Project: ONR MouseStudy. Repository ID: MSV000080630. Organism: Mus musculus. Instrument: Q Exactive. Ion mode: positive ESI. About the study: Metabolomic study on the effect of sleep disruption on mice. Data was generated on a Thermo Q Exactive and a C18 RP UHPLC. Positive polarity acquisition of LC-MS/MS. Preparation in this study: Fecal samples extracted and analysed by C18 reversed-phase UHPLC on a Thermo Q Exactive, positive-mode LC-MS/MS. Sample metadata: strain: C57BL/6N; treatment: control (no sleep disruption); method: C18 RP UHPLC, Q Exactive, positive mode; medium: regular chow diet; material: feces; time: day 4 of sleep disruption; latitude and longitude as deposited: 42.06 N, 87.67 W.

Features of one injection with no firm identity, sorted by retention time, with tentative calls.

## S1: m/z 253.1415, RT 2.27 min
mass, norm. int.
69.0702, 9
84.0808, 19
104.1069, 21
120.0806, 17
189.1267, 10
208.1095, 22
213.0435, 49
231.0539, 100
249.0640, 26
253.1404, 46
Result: Neutral losses: CH2O2 + H2O to 189.1267. By mass alone: 120.0806 C8H10N+, 104.1069 C5H14NO+, 84.0808 C5H10N+, 69.0702 C5H9+. Commonly read as 120.0806 (phenylalanine immonium), 104.1069 (choline), 84.0808 (lysine or pipecolate immonium), though other structures fit. Formula: undetermined. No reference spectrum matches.

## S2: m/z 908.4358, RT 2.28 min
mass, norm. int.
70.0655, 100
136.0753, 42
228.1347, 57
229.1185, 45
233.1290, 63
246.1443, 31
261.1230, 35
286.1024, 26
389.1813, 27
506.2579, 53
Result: Best ion formula, uncertain: C40H62N9O15+. Confidence 0.57.
Fragment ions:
261.1230 = C14H17N2O3+
246.1443 = C10H20N3O4+
233.1290 = C13H17N2O2+
228.1347 = C10H18N3O3+
136.0753 = C8H10NO+
70.0655 = C4H8N+

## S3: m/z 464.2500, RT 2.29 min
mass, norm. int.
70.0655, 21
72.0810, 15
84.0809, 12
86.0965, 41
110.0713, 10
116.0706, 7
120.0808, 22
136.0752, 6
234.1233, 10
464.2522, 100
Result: Likely formula C22H33N5O6 ([M+H]+, ion C22H34N5O6+). A better scan would help confirm this. Confidence 0.81.
Fragment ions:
464.2522 = C22H34N5O6+ (precursor)
234.1233 = C12H16N3O2+
136.0752 = C8H10NO+
120.0808 = C8H10N+
116.0706 = C5H10NO2+
110.0713 = C5H8N3+
86.0965 = C5H12N+
84.0809 = C5H10N+
72.0810 = C4H10N+
70.0655 = C4H8N+
Ranked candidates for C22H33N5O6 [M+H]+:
CCC(C)C(NC(=O)C(C)NC(=O)CNC(=O)C(N)Cc1ccccc1)C(=O)NCC(=O)O (in silico), p=12%
something else, p=88%

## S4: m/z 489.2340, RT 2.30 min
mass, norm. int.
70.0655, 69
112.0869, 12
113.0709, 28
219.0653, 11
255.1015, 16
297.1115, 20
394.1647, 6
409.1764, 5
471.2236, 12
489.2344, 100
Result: Best ion formula, uncertain: C24H33N4O7+. A better scan would help confirm this. Confidence 0.72.
Fragment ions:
489.2344 = C24H33N4O7+ (precursor)
471.2236 = C24H31N4O6+ (H2O lost)
409.1764 = C23H25N2O5+ (CH8N2O2 lost)
394.1647 = C23H24NO5+ (CH9N3O2 lost)
297.1115 = C18H17O4+
255.1015 = C16H15O3+
113.0709 = C5H9N2O+
112.0869 = C5H10N3+
70.0655 = C4H8N+

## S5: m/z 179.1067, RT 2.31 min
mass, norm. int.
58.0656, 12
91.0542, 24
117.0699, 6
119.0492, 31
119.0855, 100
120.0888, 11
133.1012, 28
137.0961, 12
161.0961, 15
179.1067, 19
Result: Likely formula C11H14O2 ([M+H]+, ion C11H15O2+). Confidence 0.76.
Fragment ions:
179.1067 = C11H15O2+ (precursor)
161.0961 = C11H13O+ (H2O lost)
137.0961 = C9H13O+ (C2H2O lost)
133.1012 = C10H13+ (CH2O2 lost)
119.0855 = C9H11+ (C2H4O2 lost)
119.0492 = C8H7O+ (C3H8O lost)
117.0699 = C9H9+ (C2H6O2 lost)
91.0542 = C7H7+ (C4H8O2 lost)

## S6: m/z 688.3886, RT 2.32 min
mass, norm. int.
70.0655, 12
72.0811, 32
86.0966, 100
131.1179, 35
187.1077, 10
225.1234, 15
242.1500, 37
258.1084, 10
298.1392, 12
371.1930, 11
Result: Likely formula C30H53N7O11 ([M+H]+, ion C30H54N7O11+). Likely class: Carboxylic acids and derivatives. Confidence 0.75.
Fragment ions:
242.1500 = C11H20N3O3+
225.1234 = C11H17N2O3+
187.1077 = C8H15N2O3+
131.1179 = C6H15N2O+
86.0966 = C5H12N+
72.0811 = C4H10N+
70.0655 = C4H8N+

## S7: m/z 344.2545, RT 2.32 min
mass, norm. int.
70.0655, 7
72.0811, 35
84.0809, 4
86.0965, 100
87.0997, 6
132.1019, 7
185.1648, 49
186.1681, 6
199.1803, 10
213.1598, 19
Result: [M+H]+ of C17H33N3O4; a weak lead is Val-Leu-Ile, CCC(C)C(NC(=O)C(CC(C)C)NC(=O)C(N)C(C)C)C(=O)O or something close to it. Confidence 0.52.
Fragment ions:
213.1598 = C11H21N2O2+
199.1803 = C11H23N2O+
185.1648 = C10H21N2O+
132.1019 = C6H14NO2+
86.0965 = C5H12N+
84.0809 = C5H10N+
72.0811 = C4H10N+
70.0655 = C4H8N+
Ranked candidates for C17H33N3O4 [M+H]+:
Val-Ile-Ile, CCC(C)C(NC(=O)C(NC(=O)C(N)C(C)C)C(C)CC)C(=O)O, p=6%
Val-Ile-Leu, CCC(C)C(NC(=O)C(N)C(C)C)C(=O)NC(CC(C)C)C(=O)O, p=4%
Val-Leu-Ile, CCC(C)C(NC(=O)C(CC(C)C)NC(=O)C(N)C(C)C)C(=O)O, p=3%
something else, p=87%

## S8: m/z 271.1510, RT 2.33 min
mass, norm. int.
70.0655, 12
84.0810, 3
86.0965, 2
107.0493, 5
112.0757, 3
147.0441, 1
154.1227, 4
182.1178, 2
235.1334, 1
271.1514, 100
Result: By mass alone: 86.0965 C5H12N+, 70.0655 C4H8N+. Commonly read as 86.0965 (leucine or isoleucine immonium), 70.0655 (proline immonium), though other structures fit. Formula: undetermined. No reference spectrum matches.

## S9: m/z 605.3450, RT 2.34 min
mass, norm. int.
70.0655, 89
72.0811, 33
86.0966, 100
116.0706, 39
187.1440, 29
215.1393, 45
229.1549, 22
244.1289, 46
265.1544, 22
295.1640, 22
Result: Best ion formula, uncertain: C26H49N6O10+. This ion alone may not settle the call. Confidence 0.70.
Fragment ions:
265.1544 = C14H21N2O3+
244.1289 = C10H18N3O4+
229.1549 = C11H21N2O3+
215.1393 = C10H19N2O3+
187.1440 = C9H19N2O2+
116.0706 = C5H10NO2+
86.0966 = C5H12N+
72.0811 = C4H10N+
70.0655 = C4H8N+

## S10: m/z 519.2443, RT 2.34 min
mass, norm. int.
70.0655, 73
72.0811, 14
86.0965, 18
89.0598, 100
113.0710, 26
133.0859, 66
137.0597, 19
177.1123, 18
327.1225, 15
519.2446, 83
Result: By mass alone: 113.0710 C5H9N2O+, 89.0598 C4H9O2+, 86.0965 C5H12N+, 72.0811 C4H10N+, 70.0655 C4H8N+. Commonly read as 89.0598 (polyethylene glycol unit), 86.0965 (leucine or isoleucine immonium), 70.0655 (proline immonium), though other structures fit. Candidate ion formulas, none certain: C25H35N4O8+ 0.14. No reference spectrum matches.

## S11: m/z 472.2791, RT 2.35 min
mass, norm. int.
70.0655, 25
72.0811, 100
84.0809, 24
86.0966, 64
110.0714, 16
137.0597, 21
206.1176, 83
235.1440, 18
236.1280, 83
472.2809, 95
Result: Likely formula C26H37N3O5 ([M+H]+, ion C26H38N3O5+). A better scan would help confirm this. Confidence 0.88.
Fragment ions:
472.2809 = C26H38N3O5+ (precursor)
236.1280 = C13H18NO3+
235.1440 = C13H19N2O2+
206.1176 = C12H16NO2+
137.0597 = C8H9O2+
110.0714 = C5H8N3+
86.0966 = C5H12N+
84.0809 = C5H10N+
72.0811 = C4H10N+
70.0655 = C4H8N+
Ranked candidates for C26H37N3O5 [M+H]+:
COc1cc(CCC(=O)NCCCN(CCCCN)C(=O)CCc2ccc(O)cc2)ccc1O (in silico), p=11%
COc1cc(CCC(=O)N(CCCCN)CCCNC(=O)CCc2ccc(O)cc2)ccc1O (in silico), p=4%
something else, p=85%

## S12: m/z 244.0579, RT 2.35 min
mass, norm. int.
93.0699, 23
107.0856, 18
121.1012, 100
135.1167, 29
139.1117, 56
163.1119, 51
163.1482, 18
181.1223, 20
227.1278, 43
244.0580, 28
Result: Composition C11H11NNaO4+; not identified further. This ion alone may not settle the call. Much of the strong signal is not assigned to this ion.

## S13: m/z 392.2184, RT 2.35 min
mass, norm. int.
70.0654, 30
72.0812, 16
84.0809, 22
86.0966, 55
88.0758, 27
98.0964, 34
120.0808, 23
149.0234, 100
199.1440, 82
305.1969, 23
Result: Best ion formula, uncertain: C20H30N3O5+. Confidence 0.56.
Fragment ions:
305.1969 = C18H27NO3+•
199.1440 = C10H19N2O2+
149.0234 = C8H5O3+
120.0808 = C8H10N+
98.0964 = C6H12N+
88.0758 = C4H10NO+
86.0966 = C5H12N+
84.0809 = C5H10N+
72.0812 = C4H10N+
70.0654 = C4H8N+

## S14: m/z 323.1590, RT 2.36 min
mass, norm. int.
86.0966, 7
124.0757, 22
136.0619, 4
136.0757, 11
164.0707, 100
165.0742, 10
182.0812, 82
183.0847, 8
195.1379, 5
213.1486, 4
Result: Best ion formula, uncertain: C16H23N2O5+. Confidence 0.51.
Fragment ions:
213.1486 = C12H21O3+
195.1379 = C12H19O2+
182.0812 = C9H12NO3+
164.0707 = C9H10NO2+
136.0757 = C8H10NO+
124.0757 = C7H10NO+
86.0966 = C5H12N+

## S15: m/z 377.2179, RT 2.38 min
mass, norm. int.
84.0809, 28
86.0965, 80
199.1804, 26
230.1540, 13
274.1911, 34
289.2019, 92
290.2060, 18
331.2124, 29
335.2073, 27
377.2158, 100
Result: Neutral losses: C2H2O to 335.2073, CH2O2 to 331.2124. Candidate ion formulas, none certain: C19H29N4O4+ 0.57. Top candidate: [M+H]+ of C19H28N4O4. Under C19H29N4O4+: assigned ions: 335.2073 C17H27N4O3+, 331.2124 C18H27N4O2+, 289.2019 C16H25N4O+, 274.1911 C16H24N3O+, 230.1540 C15H20NO+, 199.1804 C11H23N2O+, 86.0965 C5H12N+, 84.0809 C5H10N+. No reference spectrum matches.

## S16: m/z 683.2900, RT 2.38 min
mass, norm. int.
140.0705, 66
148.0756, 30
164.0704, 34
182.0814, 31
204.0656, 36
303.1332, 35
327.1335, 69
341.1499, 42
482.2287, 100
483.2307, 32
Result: Best ion formula, uncertain: C29H43N6O13+. This spectrum alone may not be enough to confirm it. Confidence 0.59.
Fragment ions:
204.0656 = C11H10NO3+
182.0814 = C9H12NO3+
164.0704 = C9H10NO2+
148.0756 = C9H10NO+
140.0705 = C7H10NO2+

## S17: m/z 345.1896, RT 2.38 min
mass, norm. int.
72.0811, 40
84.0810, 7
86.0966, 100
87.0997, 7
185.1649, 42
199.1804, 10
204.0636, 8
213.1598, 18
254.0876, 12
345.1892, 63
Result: By mass alone: 86.0966 C5H12N+, 84.0810 C5H10N+, 72.0811 C4H10N+. Commonly read as 86.0966 (leucine or isoleucine immonium), though other structures fit. Formula: undetermined. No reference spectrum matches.

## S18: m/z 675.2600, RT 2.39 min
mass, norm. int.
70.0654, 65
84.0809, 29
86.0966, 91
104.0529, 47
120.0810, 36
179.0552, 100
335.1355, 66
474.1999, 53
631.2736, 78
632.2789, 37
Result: Neutral losses: CO2 to 631.2736. By mass alone: 120.0810 C8H10N+, 86.0966 C5H12N+, 84.0809 C5H10N+, 70.0654 C4H8N+. Commonly read as 120.0810 (phenylalanine immonium), 86.0966 (leucine or isoleucine immonium), 84.0809 (lysine or pipecolate immonium), though other structures fit. Formula: undetermined. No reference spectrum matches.

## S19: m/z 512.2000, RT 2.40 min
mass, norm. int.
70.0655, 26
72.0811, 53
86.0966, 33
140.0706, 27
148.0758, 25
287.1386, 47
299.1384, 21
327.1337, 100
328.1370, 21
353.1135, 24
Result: Best ion formula, uncertain: C26H30N3O8+. Confidence 0.75.
Fragment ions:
353.1135 = C19H17N2O5+
327.1337 = C18H19N2O4+
299.1384 = C17H19N2O3+
287.1386 = C16H19N2O3+
148.0758 = C9H10NO+
140.0706 = C7H10NO2+
86.0966 = C5H12N+
72.0811 = C4H10N+
70.0655 = C4H8N+

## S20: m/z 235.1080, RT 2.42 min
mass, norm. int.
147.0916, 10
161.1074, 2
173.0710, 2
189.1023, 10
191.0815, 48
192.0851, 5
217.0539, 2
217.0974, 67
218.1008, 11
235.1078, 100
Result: Tentatively 4-(2-hydroxyethyl)-6,7-dimethyl-1H-quinoxaline-2,3-dione, Cc1cc2[nH]c(=O)c(=O)n(CCO)c2cc1C (C12H14N2O3, [M+H]+). Confidence 0.56.
Fragment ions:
235.1078 = C12H15N2O3+ (precursor)
217.0974 = C12H13N2O2+ (H2O lost)
191.0815 = C10H11N2O2+ (C2H4O lost)
189.1023 = C11H13N2O+ (CH2O2 lost)
147.0916 = C9H11N2+ (C3H4O3 lost)
Ranked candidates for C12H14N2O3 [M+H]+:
4-(2-hydroxyethyl)-6,7-dimethyl-1H-quinoxaline-2,3-dione, Cc1cc2[nH]c(=O)c(=O)n(CCO)c2cc1C, p=56%
something else, p=44%

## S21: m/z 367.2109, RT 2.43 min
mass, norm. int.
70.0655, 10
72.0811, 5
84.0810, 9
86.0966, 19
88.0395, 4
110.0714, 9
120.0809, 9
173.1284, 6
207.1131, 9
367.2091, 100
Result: By mass alone: 120.0809 C8H10N+, 88.0395 C3H6NO2+, 86.0966 C5H12N+, 84.0810 C5H10N+, 72.0811 C4H10N+, 70.0655 C4H8N+. Commonly read as 120.0809 (phenylalanine immonium), 86.0966 (leucine or isoleucine immonium), 84.0810 (lysine or pipecolate immonium), though other structures fit. Formula: undetermined. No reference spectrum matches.

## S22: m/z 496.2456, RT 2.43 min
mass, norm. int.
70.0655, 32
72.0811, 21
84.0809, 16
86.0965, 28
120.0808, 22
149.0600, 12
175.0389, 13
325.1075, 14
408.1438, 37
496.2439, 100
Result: Best ion formula, uncertain: C27H34N3O6+. Confidence 0.57.
Fragment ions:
496.2439 = C27H34N3O6+ (precursor)
408.1438 = C23H22NO6+ (C4H12N2 lost)
325.1075 = C19H17O5+
175.0389 = C10H7O3+
149.0600 = C9H9O2+
120.0808 = C8H10N+
86.0965 = C5H12N+
84.0809 = C5H10N+
72.0811 = C4H10N+
70.0655 = C4H8N+
Ranked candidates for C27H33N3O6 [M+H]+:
COc1c2ccc(c1OC)Oc1cc(ccc1O)C=CC(=O)NCCCNCCCCNC(=O)C=C2, p=9%
COc1cc2cc(OC)c1C=CC(=O)NCCCCNCCCNC(=O)C=Cc1ccc(O)c(c1)O2, p=5%
COc1cc2ccc1Oc1cc(cc(OC)c1O)C=CC(=O)NCCCCNCCCNC(=O)C=C2 (in silico), p=4%
something else, p=82%

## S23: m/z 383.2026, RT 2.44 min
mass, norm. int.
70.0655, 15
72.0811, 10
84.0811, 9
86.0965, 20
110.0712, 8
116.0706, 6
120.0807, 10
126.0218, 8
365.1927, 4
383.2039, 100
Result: Neutral losses: H2O to 365.1927. By mass alone: 120.0807 C8H10N+, 116.0706 C5H10NO2+, 86.0965 C5H12N+, 84.0811 C5H10N+, 72.0811 C4H10N+, 70.0655 C4H8N+. Commonly read as 120.0807 (phenylalanine immonium), 86.0965 (leucine or isoleucine immonium), 84.0811 (lysine or pipecolate immonium), though other structures fit. Formula: undetermined. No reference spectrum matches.

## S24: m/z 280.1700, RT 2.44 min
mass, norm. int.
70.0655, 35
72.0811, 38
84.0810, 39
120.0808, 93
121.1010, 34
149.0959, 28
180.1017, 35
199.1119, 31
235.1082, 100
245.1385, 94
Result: By mass alone: 120.0808 C8H10N+, 84.0810 C5H10N+, 72.0811 C4H10N+, 70.0655 C4H8N+. Commonly read as 120.0808 (phenylalanine immonium), 84.0810 (lysine or pipecolate immonium), 70.0655 (proline immonium), though other structures fit. Formula: undetermined. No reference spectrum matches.

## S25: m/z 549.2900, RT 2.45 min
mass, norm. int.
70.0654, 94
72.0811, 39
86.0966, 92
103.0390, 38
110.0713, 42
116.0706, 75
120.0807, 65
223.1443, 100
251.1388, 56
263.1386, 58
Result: Likely formula C27H40N4O8 ([M+H]+, ion C27H41N4O8+). Confidence 0.80.
Fragment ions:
263.1386 = C14H19N2O3+
251.1388 = C13H19N2O3+
223.1443 = C12H19N2O2+
120.0807 = C8H10N+
116.0706 = C5H10NO2+
110.0713 = C5H8N3+
103.0390 = C4H7O3+
86.0966 = C5H12N+
72.0811 = C4H10N+
70.0654 = C4H8N+

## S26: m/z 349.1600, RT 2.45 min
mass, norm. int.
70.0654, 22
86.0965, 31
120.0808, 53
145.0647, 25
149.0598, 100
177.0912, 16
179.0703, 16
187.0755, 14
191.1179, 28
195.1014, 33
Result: By mass alone: 120.0808 C8H10N+, 86.0965 C5H12N+, 70.0654 C4H8N+. Commonly read as 120.0808 (phenylalanine immonium), 86.0965 (leucine or isoleucine immonium), 70.0654 (proline immonium), though other structures fit. Candidate ion formulas, none certain: C14H25N2O8+ 0.37. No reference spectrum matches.

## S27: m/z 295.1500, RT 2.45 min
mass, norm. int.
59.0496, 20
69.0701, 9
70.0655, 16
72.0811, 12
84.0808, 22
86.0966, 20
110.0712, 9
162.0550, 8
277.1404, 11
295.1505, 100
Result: Neutral losses: H2O to 277.1404. Candidate ion formulas, none certain: C11H23N2O7+ 0.61. Top candidate: [M+H]+ of C11H22N2O7. Under C11H23N2O7+: assigned ions: 277.1404 C11H21N2O6+, 162.0550 C9H8NO2+, 86.0966 C5H12N+, 84.0808 C5H10N+, 72.0811 C4H10N+, 70.0655 C4H8N+, 69.0701 C5H9+, 59.0496 C3H7O+. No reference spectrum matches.

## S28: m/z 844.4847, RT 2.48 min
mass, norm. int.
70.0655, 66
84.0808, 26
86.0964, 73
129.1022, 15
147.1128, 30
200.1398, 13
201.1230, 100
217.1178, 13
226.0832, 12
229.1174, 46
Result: Likely formula C37H65N9O13 ([M+H]+, ion C37H66N9O13+). Confidence 0.82.
Fragment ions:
229.1174 = C10H17N2O4+
217.1178 = C9H17N2O4+
201.1230 = C9H17N2O3+
200.1398 = C9H18N3O2+
147.1128 = C6H15N2O2+
129.1022 = C6H13N2O+
86.0964 = C5H12N+
84.0808 = C5H10N+
70.0655 = C4H8N+

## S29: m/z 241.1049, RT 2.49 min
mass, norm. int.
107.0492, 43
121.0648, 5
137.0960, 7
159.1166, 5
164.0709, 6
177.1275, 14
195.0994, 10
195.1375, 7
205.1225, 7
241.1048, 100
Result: Likely formula C10H18O5 ([M+Na]+, ion C10H18NaO5+). This ion alone may not settle the call. Confidence 0.88.
Fragment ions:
241.1048 = C10H18NaO5+ (precursor)
195.0994 = C9H16NaO3+ (CH2O2 lost)
137.0960 = C9H13O+
121.0648 = C8H9O+
107.0492 = C7H7O+

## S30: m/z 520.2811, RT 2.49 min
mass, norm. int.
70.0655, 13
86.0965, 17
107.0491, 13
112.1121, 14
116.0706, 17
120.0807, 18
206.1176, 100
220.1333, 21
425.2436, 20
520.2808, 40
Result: By mass alone: 120.0807 C8H10N+, 116.0706 C5H10NO2+, 112.1121 C7H14N+, 86.0965 C5H12N+, 70.0655 C4H8N+. Commonly read as 120.0807 (phenylalanine immonium), 86.0965 (leucine or isoleucine immonium), though other structures fit. Formula: undetermined. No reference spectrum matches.
